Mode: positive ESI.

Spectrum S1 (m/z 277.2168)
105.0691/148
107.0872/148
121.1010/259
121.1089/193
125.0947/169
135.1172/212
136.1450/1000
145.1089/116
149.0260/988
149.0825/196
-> Tentative composition C18H29O2+. This spectrum alone may not be enough to confirm it. Much of the strong signal is not assigned to this ion. It comes off at 0.8 min. Energy setting: 20.

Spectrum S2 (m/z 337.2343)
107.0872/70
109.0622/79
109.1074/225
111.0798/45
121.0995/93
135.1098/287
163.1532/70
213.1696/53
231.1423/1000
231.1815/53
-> Tentative composition C18H34NaO4+. Another ion of the same compound would help confirm this. Much of the strong signal is not assigned to this ion. It comes off at 1.0 min. Energy setting: 20.

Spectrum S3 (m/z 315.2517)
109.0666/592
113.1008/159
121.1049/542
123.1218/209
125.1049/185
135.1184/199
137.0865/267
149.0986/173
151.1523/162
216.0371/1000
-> Tentative composition C18H35O4+. Much of the strong signal is not assigned to this ion. It comes off at 1.0 min. Energy setting: 20.

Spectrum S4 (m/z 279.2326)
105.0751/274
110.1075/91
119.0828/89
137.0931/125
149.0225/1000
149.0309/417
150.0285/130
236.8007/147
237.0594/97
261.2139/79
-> Tentative composition C18H31O2+. Another ion of the same compound would help confirm this. Much of the strong signal is not assigned to this ion. It comes off at 1.0 min. Energy setting: 20.

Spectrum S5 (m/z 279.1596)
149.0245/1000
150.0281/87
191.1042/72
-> The ion is C16H23O4+. This scan alone may not settle the call. It comes off at 1.3 min. Energy setting: 20.

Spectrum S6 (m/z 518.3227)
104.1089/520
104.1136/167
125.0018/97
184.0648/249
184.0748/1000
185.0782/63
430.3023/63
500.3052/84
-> A weak lead: LPC 18:3, C26H48NO7P, [M+H]+. This scan alone may not settle the call. It comes off at 1.4 min. Energy setting: 20.
Peak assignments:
  m/z 184.0748 C12H10NO+

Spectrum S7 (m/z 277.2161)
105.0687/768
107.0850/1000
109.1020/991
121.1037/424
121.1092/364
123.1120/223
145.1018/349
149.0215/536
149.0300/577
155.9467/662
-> Tentative composition C18H29O2+. Much of the strong signal is not assigned to this ion. It comes off at 1.5 min. Energy setting: 20.

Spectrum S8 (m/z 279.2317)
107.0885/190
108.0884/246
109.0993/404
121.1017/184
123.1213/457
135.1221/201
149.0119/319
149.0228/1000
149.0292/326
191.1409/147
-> Tentative composition C18H31O2+. This scan alone may not settle the call. Much of the strong signal is not assigned to this ion. It comes off at 1.5 min. Energy setting: 20.

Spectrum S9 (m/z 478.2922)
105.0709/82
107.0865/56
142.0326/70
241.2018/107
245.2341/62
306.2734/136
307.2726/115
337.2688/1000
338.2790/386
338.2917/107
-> The ion is C23H45NO7P+. This scan alone may not settle the call. It comes off at 1.8 min. Energy setting: 20.

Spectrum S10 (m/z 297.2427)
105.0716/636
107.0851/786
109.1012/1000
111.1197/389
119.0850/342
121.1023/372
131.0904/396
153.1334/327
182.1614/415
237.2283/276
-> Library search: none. No confident formula. Small ions: 109.1012 C8H13+, 107.0851 C8H11+. It comes off at 1.8 min. Energy setting: 20.

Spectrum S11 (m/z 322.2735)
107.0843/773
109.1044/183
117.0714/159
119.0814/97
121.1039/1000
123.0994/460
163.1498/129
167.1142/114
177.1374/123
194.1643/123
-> The ion is C20H36NO2+. Much of the strong signal is not assigned to this ion. It comes off at 1.8 min. Energy setting: 20.

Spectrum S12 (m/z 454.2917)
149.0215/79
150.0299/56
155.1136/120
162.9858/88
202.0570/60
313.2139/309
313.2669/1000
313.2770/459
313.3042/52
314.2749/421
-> The ion is C21H45NO7P+. Likely class: Glycerophospholipids. This scan alone may not settle the call. It comes off at 2.0 min. Energy setting: 20.
Peak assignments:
  m/z 313.2139 C14H34O5P+

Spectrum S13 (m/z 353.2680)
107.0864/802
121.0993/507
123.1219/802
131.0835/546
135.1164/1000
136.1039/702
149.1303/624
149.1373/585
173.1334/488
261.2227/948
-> Tentative composition C21H37O4+. Another ion of the same compound would help confirm this. Much of the strong signal is not assigned to this ion. It comes off at 2.0 min. Energy setting: 20.

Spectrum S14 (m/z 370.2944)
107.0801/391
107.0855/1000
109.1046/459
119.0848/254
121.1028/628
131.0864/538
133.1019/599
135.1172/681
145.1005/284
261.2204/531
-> The ion is C21H40NO4+. It comes off at 2.0 min. Energy setting: 20.

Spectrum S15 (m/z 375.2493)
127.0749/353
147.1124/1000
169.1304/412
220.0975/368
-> The ion is C21H36NaO4+. Another ion of the same compound would help confirm this. It comes off at 2.0 min. Energy setting: 20.

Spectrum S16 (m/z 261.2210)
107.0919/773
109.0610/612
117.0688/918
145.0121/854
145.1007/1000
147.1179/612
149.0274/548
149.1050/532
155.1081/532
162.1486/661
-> Tentative composition C18H29O+. Much of the strong signal is not assigned to this ion. It comes off at 2.1 min. Energy setting: 20.

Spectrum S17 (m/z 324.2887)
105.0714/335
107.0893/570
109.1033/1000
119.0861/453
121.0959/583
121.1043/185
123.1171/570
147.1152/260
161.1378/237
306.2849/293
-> The ion is C20H38NO2+. Much of the strong signal is not assigned to this ion. It comes off at 2.1 min. Energy setting: 20.

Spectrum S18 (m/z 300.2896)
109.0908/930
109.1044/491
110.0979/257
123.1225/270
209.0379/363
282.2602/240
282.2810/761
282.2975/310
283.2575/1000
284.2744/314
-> Tentative composition C18H38NO2+. Much of the strong signal is not assigned to this ion. It comes off at 2.3 min. Energy setting: 20.

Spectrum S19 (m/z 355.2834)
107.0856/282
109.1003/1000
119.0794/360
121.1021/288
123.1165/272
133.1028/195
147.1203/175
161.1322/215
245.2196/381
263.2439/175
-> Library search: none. No confident formula. Small ions: 109.1003 C8H13+, 107.0856 C8H11+. It comes off at 2.3 min. Energy setting: 20.

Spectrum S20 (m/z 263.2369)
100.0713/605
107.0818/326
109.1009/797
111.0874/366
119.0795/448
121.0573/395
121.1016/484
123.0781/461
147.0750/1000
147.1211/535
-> Tentative composition C18H31O+. Much of the strong signal is not assigned to this ion. It comes off at 2.3 min. Energy setting: 20.

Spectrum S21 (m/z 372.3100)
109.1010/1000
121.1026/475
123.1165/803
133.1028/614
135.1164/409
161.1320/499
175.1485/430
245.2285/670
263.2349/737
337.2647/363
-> The ion is C21H42NO4+. Another ion of the same compound would help confirm this. It comes off at 2.3 min. Energy setting: 20.

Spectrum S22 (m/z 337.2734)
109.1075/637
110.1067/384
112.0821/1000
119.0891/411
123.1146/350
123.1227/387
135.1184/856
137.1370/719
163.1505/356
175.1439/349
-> Tentative composition C21H37O3+. Much of the strong signal is not assigned to this ion. It comes off at 2.4 min. Energy setting: 20.

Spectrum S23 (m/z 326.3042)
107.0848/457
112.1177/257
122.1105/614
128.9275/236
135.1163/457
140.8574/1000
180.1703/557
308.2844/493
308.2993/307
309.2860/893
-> The ion is C20H40NO2+. Much of the strong signal is not assigned to this ion. It comes off at 2.5 min. Energy setting: 20.

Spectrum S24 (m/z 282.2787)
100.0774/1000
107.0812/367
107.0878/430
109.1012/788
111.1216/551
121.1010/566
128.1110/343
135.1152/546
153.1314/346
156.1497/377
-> Tentative composition C18H36NO+. Much of the strong signal is not assigned to this ion. It comes off at 2.6 min. Energy setting: 20.

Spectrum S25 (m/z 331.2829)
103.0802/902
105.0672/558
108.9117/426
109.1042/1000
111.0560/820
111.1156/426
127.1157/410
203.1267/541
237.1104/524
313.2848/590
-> Tentative composition C19H39O4+. Much of the strong signal is not assigned to this ion. It comes off at 2.6 min. Energy setting: 20.

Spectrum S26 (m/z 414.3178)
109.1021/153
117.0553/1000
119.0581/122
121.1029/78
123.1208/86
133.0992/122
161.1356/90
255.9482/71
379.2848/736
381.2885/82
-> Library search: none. Tentative formulas, best first: C23H44NO5+ 0.13. Small ions: 117.0553 C5H9O3+, 109.1021 C8H13+. It comes off at 2.6 min. Energy setting: 20.

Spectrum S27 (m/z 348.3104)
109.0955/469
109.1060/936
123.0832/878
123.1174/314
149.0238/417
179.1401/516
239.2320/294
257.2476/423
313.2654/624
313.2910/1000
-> Tentative composition C19H42NO4+. Another ion of the same compound would help confirm this. Much of the strong signal is not assigned to this ion. It comes off at 2.6 min. Energy setting: 20.

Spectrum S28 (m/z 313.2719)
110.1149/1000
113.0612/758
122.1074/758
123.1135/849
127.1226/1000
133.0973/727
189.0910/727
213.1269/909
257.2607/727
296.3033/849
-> Tentative composition C19H37O3+. Another ion of the same compound would help confirm this. Much of the strong signal is not assigned to this ion. It comes off at 2.6 min. Energy setting: 20.

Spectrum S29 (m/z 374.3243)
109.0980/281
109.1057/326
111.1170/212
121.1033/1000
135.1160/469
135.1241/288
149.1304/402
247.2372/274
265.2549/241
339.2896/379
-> The ion is C21H44NO4+. Much of the strong signal is not assigned to this ion. It comes off at 2.7 min. Energy setting: 20.

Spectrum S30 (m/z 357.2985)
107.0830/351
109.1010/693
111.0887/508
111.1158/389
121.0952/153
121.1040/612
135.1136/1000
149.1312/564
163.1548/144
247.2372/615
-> The ion is C21H41O4+. Much of the strong signal is not assigned to this ion. It comes off at 2.7 min. Energy setting: 20.

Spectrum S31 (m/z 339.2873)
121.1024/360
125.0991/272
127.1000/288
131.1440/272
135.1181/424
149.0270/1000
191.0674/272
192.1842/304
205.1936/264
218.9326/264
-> The ion is C21H39O3+. Another ion of the same compound would help confirm this. Much of the strong signal is not assigned to this ion. It comes off at 2.7 min. Energy setting: 20.

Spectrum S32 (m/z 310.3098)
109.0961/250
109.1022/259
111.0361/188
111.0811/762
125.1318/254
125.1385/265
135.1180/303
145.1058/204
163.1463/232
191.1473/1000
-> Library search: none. No confident formula. Small ions: 125.1318 C9H17+, 111.0811 C7H11O+, 109.1022 C8H13+. It comes off at 3.0 min. Energy setting: 20.

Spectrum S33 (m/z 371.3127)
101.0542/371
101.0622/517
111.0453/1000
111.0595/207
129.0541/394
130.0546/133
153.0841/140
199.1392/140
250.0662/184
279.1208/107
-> Tentative composition C22H43O4+. This spectrum alone may not be enough to confirm it. Much of the strong signal is not assigned to this ion. It comes off at 3.3 min. Energy setting: 20.

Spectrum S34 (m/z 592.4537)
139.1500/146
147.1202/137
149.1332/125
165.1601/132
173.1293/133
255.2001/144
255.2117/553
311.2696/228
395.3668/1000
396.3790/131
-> [M+NH4]+ of C35H58O6; probably Stigmasterol glucoside, CCC(C=CC(C)C1CCC2C3CC=C4CC(OC5OC(CO)C(O)C(O)C5O)CCC4(C)C3CCC12C)C(C)C or a near isomer. Likely class: Steroids and steroid derivatives. It comes off at 3.4 min. Energy setting: 20.
Possible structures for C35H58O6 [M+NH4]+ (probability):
  Stigmasterol glucoside, CCC(C=CC(C)C1CCC2C3CC=C4CC(OC5OC(CO)C(O)C(O)C5O)CCC4(C)C3CCC12C)C(C)C 0.26
  CCC(C=CC(C)C1CCC2C3CCC4=CC(OC5OC(CO)C(O)C(O)C5O)CCC4(C)C3CCC12C)C(C)C 0.09
  Clerosterol glucoside, C=C(C)C(CC)CCC(C)C1CCC2C3CC=C4CC(OC5OC(CO)C(O)C(O)C5O)CCC4(C)C3CCC12C 0.09
  alpha-Spinasterol glucoside, CCC(C=CC(C)C1CCC2C3=CCC4CC(OC5OC(CO)C(O)C(O)C5O)CCC4(C)C3CCC21C)C(C)C 0.05
  CC(C)C(C)C1CC1C(C)C1CCC2C3CC=C4CC(OC5OC(CO)C(O)C(O)C5O)CCC4(C)C3CCC12C (in silico) 0.03
  something else 0.48
Peak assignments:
  m/z 395.3668 C29H47+
  m/z 255.2117 C19H27+
  m/z 149.1332 C11H17+

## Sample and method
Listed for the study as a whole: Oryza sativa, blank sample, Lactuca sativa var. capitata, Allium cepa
Acquired on: Waters Xevo G2 Q-Tof
Sample: tissue: seed; organism: Glycine max
Title: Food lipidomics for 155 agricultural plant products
